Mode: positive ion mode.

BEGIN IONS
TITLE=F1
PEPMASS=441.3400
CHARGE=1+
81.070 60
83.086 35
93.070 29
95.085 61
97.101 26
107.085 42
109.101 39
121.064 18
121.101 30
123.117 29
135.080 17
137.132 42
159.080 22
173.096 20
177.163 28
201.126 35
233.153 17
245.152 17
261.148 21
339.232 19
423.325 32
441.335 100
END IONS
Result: Tentative formulas, best first: C26H49O3S+ 0.12. By mass alone: 137.132 C10H17+, 135.080 C9H11O+, 123.117 C9H15+, 121.101 C9H13+, 109.101 C8H13+, 107.085 C8H11+, 97.101 C7H13+, 95.085 C7H11+, 93.070 C7H9+, 83.086 C6H11+, 81.070 C6H9+. Retention 324 s.

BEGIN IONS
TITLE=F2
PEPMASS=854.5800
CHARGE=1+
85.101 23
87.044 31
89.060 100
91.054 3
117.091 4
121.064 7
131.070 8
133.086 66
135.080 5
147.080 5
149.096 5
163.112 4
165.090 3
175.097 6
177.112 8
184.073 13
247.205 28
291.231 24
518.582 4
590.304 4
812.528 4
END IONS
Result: [M+NH4]+ of C43H80O15; best candidate, uncertain: CCCCCCCCCc1ccc(OCCOCCOCCOCCOCCOCCOCCOCCOCCOCCOCCOCCOCCOCCO)cc1. Estimated probability 0.53. Retention 319 s.
Structure candidates for C43H80O15 [M+NH4]+, most likely first: CCCCCCCCCc1ccc(OCCOCCOCCOCCOCCOCCOCCOCCOCCOCCOCCOCCOCCOCCO)cc1: 53% | CCCCCCC(C)(C)c1ccc(OCCOCCOCCOCCOCCOCCOCCOCCOCCOCCOCCOCCOCCOCCO)cc1: 5% | none of these: 42%
Assigned peaks: m/z 85.101 C6H13+ | m/z 87.044 C4H7O2+ | m/z 89.060 C4H9O2+ | m/z 121.064 C8H9O+ | m/z 131.070 C6H11O3+ | m/z 133.086 C6H13O3+ | m/z 135.080 C9H11O+ | m/z 147.080 C10H11O+ | m/z 149.096 C10H13O+ | m/z 175.097 C8H15O4+ | m/z 177.112 C8H17O4+ | m/z 184.073 C9H12O4+• | m/z 247.205 C17H27O+ | m/z 291.231 C19H31O2+ | m/z 590.304 C24H48NO15+

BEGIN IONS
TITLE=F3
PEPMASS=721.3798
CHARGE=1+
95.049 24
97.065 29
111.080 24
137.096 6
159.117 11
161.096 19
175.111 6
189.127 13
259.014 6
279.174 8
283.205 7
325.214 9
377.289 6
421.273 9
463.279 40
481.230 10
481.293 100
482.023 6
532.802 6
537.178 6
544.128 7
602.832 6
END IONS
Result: [M+H]+ of C38H56O13; probably Cucurbitacin B 2-O-beta-D-glucoside, CC(=O)OC(C)(C)C=CC(=O)C(C)(O)C1C(O)CC2(C)C3CC=C4C(CC(OC5OC(CO)C(O)C(O)C5O)C(=O)C4(C)C)C3(C)C(=O)CC12C or a near isomer. Estimated probability 0.74. Retention 225 s.
Structure candidates for C38H56O13 [M+H]+, most likely first: Cucurbitacin B 2-O-beta-D-glucoside, CC(=O)OC(C)(C)C=CC(=O)C(C)(O)C1C(O)CC2(C)C3CC=C4C(CC(OC5OC(CO)C(O)C(O)C5O)C(=O)C4(C)C)C3(C)C(=O)CC12C: 15% | none of these: 85%
Assigned peaks: m/z 95.049 C6H7O+ | m/z 97.065 C6H9O+ | m/z 111.080 C7H11O+ | m/z 137.096 C9H13O+ | m/z 159.117 C12H15+ | m/z 161.096 C11H13O+ | m/z 175.111 C12H15O+ | m/z 189.127 C13H17O+ | m/z 279.174 C20H23O+ | m/z 283.205 C20H27O+ | m/z 377.289 C20H41O6+ | m/z 421.273 C28H37O3+ | m/z 481.293 C30H41O5+

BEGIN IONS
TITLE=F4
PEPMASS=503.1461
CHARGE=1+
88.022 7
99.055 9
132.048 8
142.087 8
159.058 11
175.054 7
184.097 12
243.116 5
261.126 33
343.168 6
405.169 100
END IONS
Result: Mass differences fit H3PO4 to 405.169. By mass alone: 142.087 C7H12NO2+, 99.055 C4H7N2O+. Retention 89 s.

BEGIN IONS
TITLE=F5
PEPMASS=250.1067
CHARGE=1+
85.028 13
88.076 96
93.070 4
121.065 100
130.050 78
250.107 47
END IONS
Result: Ion formula probably C13H16NO4+. This ion alone may not settle the call. Estimated probability 0.73. Retention 43 s.
Assigned peaks: m/z 85.028 C4H5O2+ | m/z 88.076 C4H10NO+ | m/z 121.065 C8H9O+ | m/z 130.050 C5H8NO3+ | m/z 250.107 C13H16NO4+ (precursor)

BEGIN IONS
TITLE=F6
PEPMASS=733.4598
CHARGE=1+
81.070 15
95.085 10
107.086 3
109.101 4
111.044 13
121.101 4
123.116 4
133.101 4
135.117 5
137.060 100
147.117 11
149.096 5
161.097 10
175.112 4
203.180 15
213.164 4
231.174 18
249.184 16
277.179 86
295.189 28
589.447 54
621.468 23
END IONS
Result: Tentative formulas, best first: C45H66O6P+ 0.11. By mass alone: 149.096 C10H13O+, 147.117 C11H15+, 111.044 C6H7O2+, 95.085 C7H11+, 81.070 C6H9+. Retention 365 s.

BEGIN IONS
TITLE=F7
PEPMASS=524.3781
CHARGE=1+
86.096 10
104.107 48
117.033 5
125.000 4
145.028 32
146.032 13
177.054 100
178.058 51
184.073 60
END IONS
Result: By mass alone: 104.107 C5H14NO+, 86.096 C5H12N+. Commonly read as 104.107 (choline), though other structures fit. Retention 323 s.

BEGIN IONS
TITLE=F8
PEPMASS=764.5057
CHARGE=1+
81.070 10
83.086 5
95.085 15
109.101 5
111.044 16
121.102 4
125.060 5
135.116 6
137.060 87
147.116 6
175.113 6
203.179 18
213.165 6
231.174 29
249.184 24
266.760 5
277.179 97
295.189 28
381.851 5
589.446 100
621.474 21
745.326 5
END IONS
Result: By mass alone: 147.116 C11H15+, 135.116 C10H15+, 125.060 C7H9O2+, 111.044 C6H7O2+, 109.101 C8H13+, 95.085 C7H11+, 81.070 C6H9+. Retention 361 s.

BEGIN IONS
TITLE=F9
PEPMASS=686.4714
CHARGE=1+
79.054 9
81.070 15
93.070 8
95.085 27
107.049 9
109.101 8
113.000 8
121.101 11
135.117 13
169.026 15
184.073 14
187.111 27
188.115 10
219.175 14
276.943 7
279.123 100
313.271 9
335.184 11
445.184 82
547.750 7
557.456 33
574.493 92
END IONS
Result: By mass alone: 135.117 C10H15+, 121.101 C9H13+, 109.101 C8H13+, 107.049 C7H7O+, 95.085 C7H11+, 93.070 C7H9+, 81.070 C6H9+, 79.054 C6H7+. Retention 344 s.

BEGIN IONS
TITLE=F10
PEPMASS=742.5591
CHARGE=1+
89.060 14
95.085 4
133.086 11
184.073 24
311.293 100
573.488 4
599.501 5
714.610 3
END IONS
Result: By mass alone: 133.086 C6H13O3+, 89.060 C4H9O2+. Retention 356 s.

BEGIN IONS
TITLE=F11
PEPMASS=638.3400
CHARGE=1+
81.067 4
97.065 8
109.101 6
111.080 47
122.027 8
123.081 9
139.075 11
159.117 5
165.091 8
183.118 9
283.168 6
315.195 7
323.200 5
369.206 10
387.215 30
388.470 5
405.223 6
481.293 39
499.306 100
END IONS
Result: By mass alone: 159.117 C12H15+, 123.081 C8H11O+, 111.080 C7H11O+, 109.101 C8H13+, 97.065 C6H9O+. Retention 184 s.

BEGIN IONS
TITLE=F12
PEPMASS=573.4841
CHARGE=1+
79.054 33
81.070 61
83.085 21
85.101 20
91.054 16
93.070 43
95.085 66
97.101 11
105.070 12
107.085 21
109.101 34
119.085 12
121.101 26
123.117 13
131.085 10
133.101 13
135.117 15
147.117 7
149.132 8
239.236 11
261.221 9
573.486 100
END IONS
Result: By mass alone: 149.132 C11H17+, 147.117 C11H15+, 135.117 C10H15+, 133.101 C10H13+, 131.085 C10H11+, 123.117 C9H15+, 121.101 C9H13+, 119.085 C9H11+, 109.101 C8H13+, 107.085 C8H11+, 105.070 C8H9+, 97.101 C7H13+, 95.085 C7H11+, 93.070 C7H9+, 91.054 C7H7+, 85.101 C6H13+, 83.085 C6H11+, 81.070 C6H9+, 79.054 C6H7+. Commonly read as 91.054 (benzyl or tropylium), though other structures fit. Retention 333 s.

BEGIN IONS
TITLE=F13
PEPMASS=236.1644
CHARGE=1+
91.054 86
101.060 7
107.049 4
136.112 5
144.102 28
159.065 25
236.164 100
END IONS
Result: Ion C14H22NO2+, likely [M]+ of C14H22NO2; structure open. Estimated probability 0.71. Retention 90 s.
Structure candidates for C14H22NO2 [M]+, most likely first: C[N+](C)(CCCCC(=O)O)Cc1ccccc1 (in silico): 17% | none of these: 83%
Assigned peaks: m/z 91.054 C7H7+ | m/z 101.060 C5H9O2+ | m/z 107.049 C7H7O+ | m/z 136.112 C9H14N+ | m/z 144.102 C7H14NO2+ | m/z 236.164 C14H22NO2+ (precursor)

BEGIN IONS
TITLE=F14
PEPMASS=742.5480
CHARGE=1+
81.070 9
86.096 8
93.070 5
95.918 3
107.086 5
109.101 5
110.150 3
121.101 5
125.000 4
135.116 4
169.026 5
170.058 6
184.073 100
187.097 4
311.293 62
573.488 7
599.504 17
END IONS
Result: By mass alone: 109.101 C8H13+, 86.096 C5H12N+, 81.070 C6H9+. Retention 354 s.

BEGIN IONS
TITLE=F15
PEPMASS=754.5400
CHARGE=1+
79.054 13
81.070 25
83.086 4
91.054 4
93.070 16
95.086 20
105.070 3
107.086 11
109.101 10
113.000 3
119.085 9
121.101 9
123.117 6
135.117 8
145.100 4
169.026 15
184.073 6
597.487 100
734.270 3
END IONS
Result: Probably PA 39:5, C42H73O8P, as [M+NH4]+. Estimated probability 0.81. Retention 396 s.
Assigned peaks: m/z 79.054 C6H7+ | m/z 81.070 C6H9+ | m/z 83.086 C6H11+ | m/z 91.054 C7H7+ | m/z 93.070 C7H9+ | m/z 95.086 C7H11+ | m/z 107.086 C8H11+ | m/z 109.101 C8H13+ | m/z 119.085 C9H11+ | m/z 121.101 C9H13+ | m/z 123.117 C9H15+ | m/z 135.117 C10H15+ | m/z 145.100 C11H13+ | m/z 169.026 C4H10O5P+ | m/z 184.073 C5H15NO4P+

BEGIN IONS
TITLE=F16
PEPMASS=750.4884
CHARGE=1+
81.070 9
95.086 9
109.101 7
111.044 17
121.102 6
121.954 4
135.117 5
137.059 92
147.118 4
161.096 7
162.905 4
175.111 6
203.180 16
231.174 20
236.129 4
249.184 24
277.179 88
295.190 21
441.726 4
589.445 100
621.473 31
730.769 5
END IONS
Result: By mass alone: 121.102 C9H13+, 111.044 C6H7O2+, 109.101 C8H13+, 95.086 C7H11+, 81.070 C6H9+. Retention 366 s.

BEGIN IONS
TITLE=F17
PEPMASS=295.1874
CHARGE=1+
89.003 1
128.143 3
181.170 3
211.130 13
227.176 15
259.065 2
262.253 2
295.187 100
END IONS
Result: By mass alone: 128.143 C8H18N+. Retention 175 s.

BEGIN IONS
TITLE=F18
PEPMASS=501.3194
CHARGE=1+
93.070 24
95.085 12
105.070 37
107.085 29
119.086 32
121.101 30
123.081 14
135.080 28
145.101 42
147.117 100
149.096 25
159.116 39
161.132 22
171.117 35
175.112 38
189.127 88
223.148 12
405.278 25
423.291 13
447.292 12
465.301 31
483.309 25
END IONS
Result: Ion C30H45O6+, likely [M+H]+ of C30H44O6; structure open. Estimated probability 0.89. Retention 181 s.
Assigned peaks: m/z 93.070 C7H9+ | m/z 95.085 C7H11+ | m/z 105.070 C8H9+ | m/z 107.085 C8H11+ | m/z 119.086 C9H11+ | m/z 121.101 C9H13+ | m/z 123.081 C8H11O+ | m/z 135.080 C9H11O+ | m/z 145.101 C11H13+ | m/z 147.117 C11H15+ | m/z 149.096 C10H13O+ | m/z 159.116 C12H15+ | m/z 161.132 C12H17+ | m/z 171.117 C13H15+ | m/z 175.112 C12H15O+ | m/z 189.127 C13H17O+ | m/z 223.148 C17H19+ | m/z 405.278 C28H37O2+ | m/z 423.291 C28H39O3+ | m/z 465.301 C30H41O4+ | m/z 483.309 C30H43O5+

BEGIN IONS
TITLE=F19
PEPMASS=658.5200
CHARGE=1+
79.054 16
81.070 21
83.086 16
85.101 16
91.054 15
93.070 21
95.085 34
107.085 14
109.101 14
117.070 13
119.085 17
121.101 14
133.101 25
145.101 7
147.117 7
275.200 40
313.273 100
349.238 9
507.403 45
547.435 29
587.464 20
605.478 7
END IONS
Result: By mass alone: 147.117 C11H15+, 145.101 C11H13+, 133.101 C10H13+, 121.101 C9H13+, 119.085 C9H11+, 117.070 C9H9+, 109.101 C8H13+, 107.085 C8H11+, 95.085 C7H11+, 93.070 C7H9+, 91.054 C7H7+, 85.101 C6H13+, 83.086 C6H11+, 81.070 C6H9+, 79.054 C6H7+. Retention 350 s.

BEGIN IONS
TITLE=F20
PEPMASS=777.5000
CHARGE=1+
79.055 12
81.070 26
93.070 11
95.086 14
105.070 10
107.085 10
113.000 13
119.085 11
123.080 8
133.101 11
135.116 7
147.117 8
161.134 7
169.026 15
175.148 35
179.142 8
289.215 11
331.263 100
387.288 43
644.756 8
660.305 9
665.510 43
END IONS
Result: By mass alone: 147.117 C11H15+, 135.116 C10H15+, 133.101 C10H13+, 119.085 C9H11+, 107.085 C8H11+, 105.070 C8H9+, 95.086 C7H11+, 93.070 C7H9+, 81.070 C6H9+, 79.055 C6H7+. Retention 382 s.

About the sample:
Species: Cucumis melo
MS platform: Q Exactive
This injection: material: radicle section (root); extract: methanol; time: 5 days after seed treatment; root section: extremo; treatment: Bacillus subtilis tasA mutant
Dataset: Roots metabolome analysis bacteria
MassIVE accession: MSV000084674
